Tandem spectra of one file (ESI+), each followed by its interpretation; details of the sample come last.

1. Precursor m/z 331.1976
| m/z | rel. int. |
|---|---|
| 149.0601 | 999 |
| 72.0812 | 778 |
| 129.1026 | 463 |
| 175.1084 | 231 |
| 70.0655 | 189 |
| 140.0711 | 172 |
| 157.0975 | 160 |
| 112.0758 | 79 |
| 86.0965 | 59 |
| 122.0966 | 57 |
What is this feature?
Ion formula probably C14H27N4O5+. Eluted at 0.8 min.
Annotated peaks: m/z 70.0655 C4H8N+; m/z 72.0812 C4H10N+; m/z 86.0965 C5H12N+; m/z 112.0758 C6H10NO+; m/z 122.0966 C8H12N+; m/z 129.1026 C6H13N2O+; m/z 140.0711 C7H10NO2+; m/z 149.0601 C9H9O2+; m/z 157.0975 C7H13N2O2+; m/z 175.1084 C7H15N2O3+

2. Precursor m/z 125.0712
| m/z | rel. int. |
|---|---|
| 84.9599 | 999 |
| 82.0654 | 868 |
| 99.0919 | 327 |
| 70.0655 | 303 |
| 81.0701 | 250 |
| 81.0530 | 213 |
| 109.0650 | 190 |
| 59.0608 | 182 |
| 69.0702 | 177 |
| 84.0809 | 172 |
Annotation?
Ion formula probably C6H9N2O+. Eluted at 0.8 min.

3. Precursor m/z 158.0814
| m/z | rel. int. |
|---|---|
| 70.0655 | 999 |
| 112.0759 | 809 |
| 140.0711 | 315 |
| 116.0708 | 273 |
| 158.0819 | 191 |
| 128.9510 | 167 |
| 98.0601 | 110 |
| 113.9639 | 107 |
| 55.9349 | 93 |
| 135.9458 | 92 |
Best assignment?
Tentatively N-acetylproline, CC(=O)N1CCCC1C(=O)O (C7H11NO3, [M+H]+). Eluted at 0.8 min.
Annotated peaks: m/z 70.0655 C4H8N+; m/z 98.0601 C5H8NO+; m/z 112.0759 C6H10NO+; m/z 116.0708 C5H10NO2+; m/z 140.0711 C7H10NO2+; m/z 158.0819 precursor
Structure candidates for C7H11NO3 [M+H]+, most likely first: N-acetylproline, CC(=O)N1CCCC1C(=O)O, p=0.70; not listed, p=0.30

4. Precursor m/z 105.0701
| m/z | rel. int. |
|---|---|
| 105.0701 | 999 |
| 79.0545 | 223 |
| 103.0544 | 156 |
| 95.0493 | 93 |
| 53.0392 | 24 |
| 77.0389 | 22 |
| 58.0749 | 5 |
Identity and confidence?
The ion is C8H9+. Eluted at 0.8 min.

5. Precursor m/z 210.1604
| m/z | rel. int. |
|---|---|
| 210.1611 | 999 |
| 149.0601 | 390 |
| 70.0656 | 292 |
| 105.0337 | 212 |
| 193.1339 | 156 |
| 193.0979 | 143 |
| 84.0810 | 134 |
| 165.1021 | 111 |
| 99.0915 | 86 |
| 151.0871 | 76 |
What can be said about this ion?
The ion is C11H20N3O+. Eluted at 0.8 min.
Annotated peaks: m/z 70.0656 C4H8N+; m/z 84.0810 C5H10N+; m/z 99.0915 C5H11N2+; m/z 105.0337 C7H5O+; m/z 151.0871 C8H11N2O+; m/z 165.1021 C9H13N2O+; m/z 193.1339 C11H17N2O+; m/z 210.1611 precursor

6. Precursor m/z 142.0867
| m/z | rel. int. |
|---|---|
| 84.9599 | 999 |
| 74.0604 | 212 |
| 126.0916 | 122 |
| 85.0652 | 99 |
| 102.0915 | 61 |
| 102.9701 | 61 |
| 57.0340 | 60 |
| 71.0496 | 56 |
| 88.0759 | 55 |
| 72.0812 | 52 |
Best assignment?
Ion formula probably C7H12NO2+. This scan alone may not settle the call. Much of the strong signal is not assigned to this ion. Eluted at 0.8 min.

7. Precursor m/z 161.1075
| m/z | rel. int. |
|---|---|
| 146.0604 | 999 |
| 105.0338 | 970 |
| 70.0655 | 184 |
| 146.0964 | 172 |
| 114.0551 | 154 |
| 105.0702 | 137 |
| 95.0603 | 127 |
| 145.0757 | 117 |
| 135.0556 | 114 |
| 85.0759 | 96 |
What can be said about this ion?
Ion formula probably C10H13N2+. Much of the strong signal is not assigned to this ion. Eluted at 0.8 min.

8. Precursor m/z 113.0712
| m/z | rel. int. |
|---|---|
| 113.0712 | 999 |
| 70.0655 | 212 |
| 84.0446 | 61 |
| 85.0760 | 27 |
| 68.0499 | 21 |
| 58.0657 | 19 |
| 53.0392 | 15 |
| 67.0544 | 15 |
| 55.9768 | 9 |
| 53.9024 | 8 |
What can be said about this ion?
Ion C5H9N2O+, likely [M+H]+ of C5H8N2O; structure open. Eluted at 0.8 min.
Annotated peaks: m/z 53.0392 C4H5+; m/z 58.0657 C3H8N+; m/z 68.0499 C4H6N+; m/z 70.0655 C4H8N+; m/z 84.0446 C4H6NO+; m/z 85.0760 C4H9N2+; m/z 113.0712 precursor
Structure candidates for C5H8N2O [M+H]+, most likely first: 4-methyl-5,6-dihydro-1H-pyrimidin-2-one, CC1=NC(=O)NCC1, p=0.23; not listed, p=0.77

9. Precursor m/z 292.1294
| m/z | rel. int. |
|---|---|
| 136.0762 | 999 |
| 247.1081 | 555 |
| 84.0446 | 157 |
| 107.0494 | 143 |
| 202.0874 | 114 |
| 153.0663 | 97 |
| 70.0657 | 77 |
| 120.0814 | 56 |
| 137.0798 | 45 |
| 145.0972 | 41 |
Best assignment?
Ion formula probably C14H18N3O4+. Class: Carboxylic acids and derivatives. Eluted at 0.8 min.
Annotated peaks: m/z 70.0657 C4H8N+; m/z 84.0446 C4H6NO+; m/z 107.0494 C7H7O+; m/z 120.0814 C8H10N+; m/z 136.0762 C8H10NO+; m/z 145.0972 C6H13N2O2+; m/z 153.0663 C7H9N2O2+; m/z 202.0874 C12H12NO2+; m/z 247.1081 C13H15N2O3+

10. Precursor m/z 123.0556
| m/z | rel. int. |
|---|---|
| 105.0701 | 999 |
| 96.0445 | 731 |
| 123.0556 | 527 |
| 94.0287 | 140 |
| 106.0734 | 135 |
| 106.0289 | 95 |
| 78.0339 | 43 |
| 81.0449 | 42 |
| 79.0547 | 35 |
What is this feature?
Ion C6H7N2O+, likely [M+H]+ of C6H6N2O; structure open. Eluted at 0.8 min.

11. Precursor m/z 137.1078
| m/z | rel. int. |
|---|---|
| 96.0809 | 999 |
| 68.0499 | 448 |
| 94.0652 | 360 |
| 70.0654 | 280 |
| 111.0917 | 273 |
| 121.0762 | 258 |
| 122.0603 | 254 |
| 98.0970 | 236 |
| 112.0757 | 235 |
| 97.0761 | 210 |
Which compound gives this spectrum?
Ion formula probably C8H13N2+. Eluted at 0.9 min.
Annotated peaks: m/z 68.0499 C4H6N+; m/z 70.0654 C4H8N+; m/z 94.0652 C6H8N+; m/z 96.0809 C6H10N+; m/z 97.0761 C5H9N2+; m/z 98.0970 C6H12N+; m/z 111.0917 C6H11N2+; m/z 121.0762 C7H9N2+

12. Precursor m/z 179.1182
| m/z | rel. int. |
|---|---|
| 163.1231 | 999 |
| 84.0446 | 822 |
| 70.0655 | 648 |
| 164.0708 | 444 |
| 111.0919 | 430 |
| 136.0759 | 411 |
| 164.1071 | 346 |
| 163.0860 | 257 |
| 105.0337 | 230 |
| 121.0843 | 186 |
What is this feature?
Ion formula probably C10H15N2O+. May be an in-source fragment. Eluted at 0.9 min.
Annotated peaks: m/z 70.0655 C4H8N+; m/z 84.0446 C4H6NO+; m/z 105.0337 C7H5O+; m/z 111.0919 C6H11N2+; m/z 136.0759 C8H10NO+; m/z 163.0860 C9H11N2O+

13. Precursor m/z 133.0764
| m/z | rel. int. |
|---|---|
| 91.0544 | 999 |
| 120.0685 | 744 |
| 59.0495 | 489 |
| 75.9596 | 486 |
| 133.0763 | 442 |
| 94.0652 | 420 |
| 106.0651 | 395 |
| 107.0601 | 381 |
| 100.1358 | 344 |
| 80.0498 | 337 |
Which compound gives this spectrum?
The ion is C8H9N2+. Eluted at 0.9 min.
Annotated peaks: m/z 80.0498 C5H6N+; m/z 91.0544 C7H7+; m/z 94.0652 C6H8N+; m/z 106.0651 C7H8N+; m/z 107.0601 C6H7N2+; m/z 120.0685 C7H8N2+•; m/z 133.0763 precursor
Structure candidates, most likely first: 2-Acetyl-3-ethylpyrazine, CCc1nccnc1C(C)=O as [M+H-H2O]+, p=0.29; 4-(1H-pyrrol-2-yl)buta-1,3-dien-1-imine, N=C=CC=Cc1ccc[nH]1 as [M+H]+, p=0.19; 2-Acetyl-3,6-dimethylpyrazine, CC(=O)c1nc(C)cnc1C as [M+H-H2O]+, p=0.05; 3-benzyl-1H-diazirine, c1ccc(CC2=NN2)cc1 as [M+H]+, p=0.03; not listed, p=0.44

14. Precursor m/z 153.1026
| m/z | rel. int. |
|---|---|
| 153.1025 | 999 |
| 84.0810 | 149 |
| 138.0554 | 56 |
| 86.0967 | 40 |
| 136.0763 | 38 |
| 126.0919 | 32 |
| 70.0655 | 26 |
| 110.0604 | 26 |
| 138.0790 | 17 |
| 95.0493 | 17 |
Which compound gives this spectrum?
Ion C8H13N2O+, likely [M+H]+ of C8H12N2O; structure open. Eluted at 0.9 min.
Annotated peaks: m/z 70.0655 C4H8N+; m/z 84.0810 C5H10N+; m/z 86.0967 C5H12N+; m/z 95.0493 C6H7O+; m/z 110.0604 C6H8NO+; m/z 126.0919 C7H12NO+; m/z 136.0763 C8H10NO+; m/z 138.0790 C7H10N2O+•; m/z 153.1025 precursor

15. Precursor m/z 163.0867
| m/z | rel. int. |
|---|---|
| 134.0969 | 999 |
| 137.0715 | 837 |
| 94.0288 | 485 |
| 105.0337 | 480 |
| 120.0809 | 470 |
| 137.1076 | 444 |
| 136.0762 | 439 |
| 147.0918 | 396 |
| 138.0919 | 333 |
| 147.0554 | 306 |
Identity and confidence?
The ion is C9H11N2O+. Eluted at 0.9 min.
Annotated peaks: m/z 94.0288 C5H4NO+; m/z 105.0337 C7H5O+; m/z 120.0809 C8H10N+; m/z 136.0762 C8H10NO+; m/z 137.0715 C7H9N2O+; m/z 147.0554 C8H7N2O+

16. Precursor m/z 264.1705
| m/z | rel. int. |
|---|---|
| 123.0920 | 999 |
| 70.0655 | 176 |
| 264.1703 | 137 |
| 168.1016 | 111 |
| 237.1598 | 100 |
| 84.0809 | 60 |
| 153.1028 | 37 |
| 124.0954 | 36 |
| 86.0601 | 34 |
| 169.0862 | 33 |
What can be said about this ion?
Ranked ion formulas (unconfirmed): C14H22N3O2+, score 0.84. If right, neutral C14H21N3O2, [M+H]+. Assuming C14H22N3O2+: assigned ions: 237.1598 C13H21N2O2+, 168.1016 C9H14NO2+, 84.0809 C5H10N+, 70.0655 C4H8N+. Eluted at 0.9 min.

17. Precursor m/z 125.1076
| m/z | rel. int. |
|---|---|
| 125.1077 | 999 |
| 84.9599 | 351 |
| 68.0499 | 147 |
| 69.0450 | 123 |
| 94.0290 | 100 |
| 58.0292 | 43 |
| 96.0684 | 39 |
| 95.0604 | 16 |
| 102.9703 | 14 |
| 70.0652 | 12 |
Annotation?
Ion formula probably C7H13N2+. This scan alone may not settle the call. Eluted at 1.0 min.

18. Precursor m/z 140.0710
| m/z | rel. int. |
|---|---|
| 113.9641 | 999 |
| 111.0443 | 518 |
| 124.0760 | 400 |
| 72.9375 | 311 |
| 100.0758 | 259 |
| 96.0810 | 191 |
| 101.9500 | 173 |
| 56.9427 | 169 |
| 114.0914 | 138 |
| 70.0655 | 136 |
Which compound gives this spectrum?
The ion is C7H10NO2+. This scan alone may not settle the call. Much of the strong signal is not assigned to this ion. Eluted at 1.0 min.

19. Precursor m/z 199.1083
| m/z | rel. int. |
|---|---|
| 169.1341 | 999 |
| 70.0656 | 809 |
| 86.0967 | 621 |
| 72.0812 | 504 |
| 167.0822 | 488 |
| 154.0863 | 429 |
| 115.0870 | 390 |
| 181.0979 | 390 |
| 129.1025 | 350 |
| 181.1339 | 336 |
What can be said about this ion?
Ion C9H15N2O3+, likely [M+H]+ of C9H14N2O3; structure open. Eluted at 1.0 min.
Annotated peaks: m/z 70.0656 C4H8N+; m/z 72.0812 C4H10N+; m/z 86.0967 C5H12N+; m/z 115.0870 C5H11N2O+; m/z 129.1025 C6H13N2O+; m/z 154.0863 C8H12NO2+; m/z 167.0822 C8H11N2O2+; m/z 181.0979 C9H13N2O2+

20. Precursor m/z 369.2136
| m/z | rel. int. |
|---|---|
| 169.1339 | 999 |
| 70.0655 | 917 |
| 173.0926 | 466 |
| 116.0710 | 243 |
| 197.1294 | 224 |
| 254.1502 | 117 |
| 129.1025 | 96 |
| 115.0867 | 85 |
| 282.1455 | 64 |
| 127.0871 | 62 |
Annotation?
[M+H]+ of C17H28N4O5; probably Pro-Val-Gly-Pro, CC(C)C(NC(=O)C1CCCN1)C(=O)NCC(=O)N1CCCC1C(=O)O or a near isomer. Class: Polypeptides. Eluted at 1.0 min.
Annotated peaks: m/z 70.0655 C4H8N+; m/z 115.0867 C5H11N2O+; m/z 116.0710 C5H10NO2+; m/z 127.0871 C6H11N2O+; m/z 129.1025 C6H13N2O+; m/z 169.1339 C9H17N2O+; m/z 173.0926 C7H13N2O3+; m/z 197.1294 C10H17N2O2+; m/z 254.1502 C12H20N3O3+; m/z 282.1455 C13H20N3O4+
Structure candidates for C17H28N4O5 [M+H]+, most likely first: Pro-Val-Gly-Pro, CC(C)C(NC(=O)C1CCCN1)C(=O)NCC(=O)N1CCCC1C(=O)O, p=0.73; not listed, p=0.27

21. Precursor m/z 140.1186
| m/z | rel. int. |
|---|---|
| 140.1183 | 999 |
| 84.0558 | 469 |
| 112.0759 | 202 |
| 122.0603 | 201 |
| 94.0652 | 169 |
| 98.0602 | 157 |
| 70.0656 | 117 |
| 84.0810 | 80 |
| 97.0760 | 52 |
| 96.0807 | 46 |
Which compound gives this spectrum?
Ion C7H14N3+, likely [M+H]+ of C7H13N3; structure open. Eluted at 1.0 min.
Annotated peaks: m/z 70.0656 C4H8N+; m/z 84.0558 C3H6N3+; m/z 84.0810 C5H10N+; m/z 94.0652 C6H8N+; m/z 96.0807 C6H10N+; m/z 97.0760 C5H9N2+; m/z 140.1183 precursor

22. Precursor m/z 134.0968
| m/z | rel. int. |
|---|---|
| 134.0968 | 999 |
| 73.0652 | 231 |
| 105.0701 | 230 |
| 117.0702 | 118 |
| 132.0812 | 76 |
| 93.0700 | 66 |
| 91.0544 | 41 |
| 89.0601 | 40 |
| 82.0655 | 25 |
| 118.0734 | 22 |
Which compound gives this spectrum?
The ion is C9H12N+. May be an in-source fragment. Eluted at 1.0 min.
Annotated peaks: m/z 82.0655 C5H8N+; m/z 91.0544 C7H7+; m/z 93.0700 C7H9+; m/z 105.0701 C8H9+; m/z 117.0702 C9H9+; m/z 134.0968 precursor

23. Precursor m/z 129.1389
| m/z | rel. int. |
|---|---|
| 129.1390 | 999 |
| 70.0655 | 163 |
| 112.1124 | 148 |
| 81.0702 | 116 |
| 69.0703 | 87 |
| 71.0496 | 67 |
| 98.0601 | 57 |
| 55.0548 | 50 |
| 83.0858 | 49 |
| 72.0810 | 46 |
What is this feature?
Ion C7H17N2+, likely [M+H]+ of C7H16N2; structure open. Eluted at 1.0 min.
Annotated peaks: m/z 55.0548 C4H7+; m/z 69.0703 C5H9+; m/z 70.0655 C4H8N+; m/z 72.0810 C4H10N+; m/z 83.0858 C6H11+; m/z 112.1124 C7H14N+; m/z 129.1390 precursor

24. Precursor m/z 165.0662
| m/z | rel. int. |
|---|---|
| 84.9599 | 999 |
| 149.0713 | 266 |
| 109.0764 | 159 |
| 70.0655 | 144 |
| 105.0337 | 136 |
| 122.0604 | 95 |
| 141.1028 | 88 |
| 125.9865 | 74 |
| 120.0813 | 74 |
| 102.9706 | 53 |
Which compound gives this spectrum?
The ion is C8H9N2O2+. This scan alone may not settle the call. Much of the strong signal is not assigned to this ion. Eluted at 1.0 min.

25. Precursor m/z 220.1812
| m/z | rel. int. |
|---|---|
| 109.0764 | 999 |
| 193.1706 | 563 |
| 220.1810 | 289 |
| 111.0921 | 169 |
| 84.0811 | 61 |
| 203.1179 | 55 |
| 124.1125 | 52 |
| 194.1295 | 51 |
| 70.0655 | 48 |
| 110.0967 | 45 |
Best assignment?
Ion formula probably C13H22N3+. Eluted at 1.1 min.
Annotated peaks: m/z 70.0655 C4H8N+; m/z 84.0811 C5H10N+; m/z 109.0764 C6H9N2+; m/z 110.0967 C7H12N+; m/z 111.0921 C6H11N2+; m/z 124.1125 C8H14N+; m/z 193.1706 C12H21N2+; m/z 220.1810 precursor

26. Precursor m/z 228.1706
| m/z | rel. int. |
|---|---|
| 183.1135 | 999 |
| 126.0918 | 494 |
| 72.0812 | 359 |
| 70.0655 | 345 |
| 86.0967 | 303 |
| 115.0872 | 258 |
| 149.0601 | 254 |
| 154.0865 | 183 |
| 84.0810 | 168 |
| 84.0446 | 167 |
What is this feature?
Ion formula probably C11H22N3O2+. Eluted at 1.1 min.
Annotated peaks: m/z 70.0655 C4H8N+; m/z 72.0812 C4H10N+; m/z 84.0446 C4H6NO+; m/z 84.0810 C5H10N+; m/z 86.0967 C5H12N+; m/z 115.0872 C5H11N2O+; m/z 126.0918 C7H12NO+; m/z 154.0865 C8H12NO2+; m/z 183.1135 C9H15N2O2+

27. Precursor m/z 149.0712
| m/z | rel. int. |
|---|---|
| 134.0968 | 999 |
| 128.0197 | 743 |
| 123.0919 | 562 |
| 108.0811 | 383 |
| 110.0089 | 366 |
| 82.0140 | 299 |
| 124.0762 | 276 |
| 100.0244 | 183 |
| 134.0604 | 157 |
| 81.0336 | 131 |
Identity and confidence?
Ion formula probably C8H9N2O+. This scan alone may not settle the call. Much of the strong signal is not assigned to this ion. Eluted at 1.1 min.

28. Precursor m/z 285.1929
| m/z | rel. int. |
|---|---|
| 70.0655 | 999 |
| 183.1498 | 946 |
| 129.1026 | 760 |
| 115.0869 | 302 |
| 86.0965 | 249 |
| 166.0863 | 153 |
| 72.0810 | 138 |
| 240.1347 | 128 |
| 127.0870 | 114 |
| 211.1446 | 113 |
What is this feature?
[M+H]+ of C13H24N4O3; probably Melanocyte-inhibiting factor, CC(C)CC(NC(=O)C1CCCN1)C(=O)NCC(N)=O or a near isomer. Eluted at 1.1 min.
Annotated peaks: m/z 70.0655 C4H8N+; m/z 72.0810 C4H10N+; m/z 86.0965 C5H12N+; m/z 115.0869 C5H11N2O+; m/z 127.0870 C6H11N2O+; m/z 129.1026 C6H13N2O+; m/z 166.0863 C9H12NO2+; m/z 183.1498 C10H19N2O+; m/z 211.1446 C11H19N2O2+; m/z 240.1347 C11H18N3O3+
Structure candidates for C13H24N4O3 [M+H]+, most likely first: Melanocyte-inhibiting factor, CC(C)CC(NC(=O)C1CCCN1)C(=O)NCC(N)=O, p=0.21; not listed, p=0.79

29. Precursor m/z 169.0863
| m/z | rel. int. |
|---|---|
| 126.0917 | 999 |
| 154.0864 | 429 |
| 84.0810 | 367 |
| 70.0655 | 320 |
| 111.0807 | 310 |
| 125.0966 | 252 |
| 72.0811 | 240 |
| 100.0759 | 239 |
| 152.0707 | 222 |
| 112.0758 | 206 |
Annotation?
Mass differences fit CO2 to 125.0966. By mass alone: 125.0966 C8H13O+, 112.0758 C6H10NO+, 111.0807 C7H11O+, 100.0759 C5H10NO+. Eluted at 1.1 min.

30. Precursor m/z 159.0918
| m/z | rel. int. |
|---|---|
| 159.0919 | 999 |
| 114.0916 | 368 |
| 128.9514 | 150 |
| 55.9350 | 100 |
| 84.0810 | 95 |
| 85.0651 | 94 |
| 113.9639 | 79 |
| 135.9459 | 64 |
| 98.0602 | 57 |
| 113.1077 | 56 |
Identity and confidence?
Ion formula probably C10H11N2+. This scan alone may not settle the call. Eluted at 1.1 min.

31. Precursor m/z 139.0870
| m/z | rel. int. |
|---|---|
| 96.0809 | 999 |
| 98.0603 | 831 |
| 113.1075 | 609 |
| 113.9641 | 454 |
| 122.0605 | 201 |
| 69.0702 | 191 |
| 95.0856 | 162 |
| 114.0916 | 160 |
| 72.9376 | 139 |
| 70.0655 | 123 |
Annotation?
Ion formula probably C7H11N2O+. Eluted at 1.1 min.
Annotated peaks: m/z 69.0702 C5H9+; m/z 70.0655 C4H8N+; m/z 96.0809 C6H10N+; m/z 98.0603 C5H8NO+; m/z 122.0605 C7H8NO+

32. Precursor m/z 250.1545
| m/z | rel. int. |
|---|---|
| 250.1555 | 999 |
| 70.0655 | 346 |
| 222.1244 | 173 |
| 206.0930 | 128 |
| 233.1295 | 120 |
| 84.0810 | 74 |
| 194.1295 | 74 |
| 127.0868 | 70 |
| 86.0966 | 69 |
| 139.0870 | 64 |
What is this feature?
Mass differences fit C2H4 to 222.1244. Ranked ion formulas (unconfirmed): C13H20N3O2+, score 0.88. Assuming C13H20N3O2+: assigned ions: 233.1295 C13H17N2O2+, 222.1244 C11H16N3O2+, 206.0930 C10H12N3O2+, 194.1295 C10H16N3O+, 139.0870 C7H11N2O+, 127.0868 C6H11N2O+, 86.0966 C5H12N+, 84.0810 C5H10N+, 70.0655 C4H8N+. Eluted at 1.1 min.

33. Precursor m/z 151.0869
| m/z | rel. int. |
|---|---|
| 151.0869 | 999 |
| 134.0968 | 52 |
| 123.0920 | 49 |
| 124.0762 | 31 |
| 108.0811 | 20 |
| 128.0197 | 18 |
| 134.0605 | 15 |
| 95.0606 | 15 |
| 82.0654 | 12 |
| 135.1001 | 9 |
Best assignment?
Ion C8H11N2O+, likely [M+H]+ of C8H10N2O; structure open. Eluted at 1.1 min.
Annotated peaks: m/z 82.0654 C5H8N+; m/z 95.0606 C5H7N2+; m/z 108.0811 C7H10N+; m/z 124.0762 C7H10NO+; m/z 134.0605 C8H8NO+; m/z 151.0869 precursor

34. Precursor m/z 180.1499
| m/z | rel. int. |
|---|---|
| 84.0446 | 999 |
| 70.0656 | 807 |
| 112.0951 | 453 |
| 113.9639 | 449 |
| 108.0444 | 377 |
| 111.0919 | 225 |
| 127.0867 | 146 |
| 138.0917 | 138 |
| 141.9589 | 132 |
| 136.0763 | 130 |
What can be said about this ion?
The ion is C10H18N3+. This scan alone may not settle the call. Much of the strong signal is not assigned to this ion. Eluted at 1.1 min.

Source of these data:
Sample origin: Homo sapiens
MS platform: Q Exactive
Method: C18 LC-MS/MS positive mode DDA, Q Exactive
Material: tooth crown (enamel and dentin)
Treatment: hydrogen peroxide bleaching
Title: phase 3 300 human teeth samples
Keywords: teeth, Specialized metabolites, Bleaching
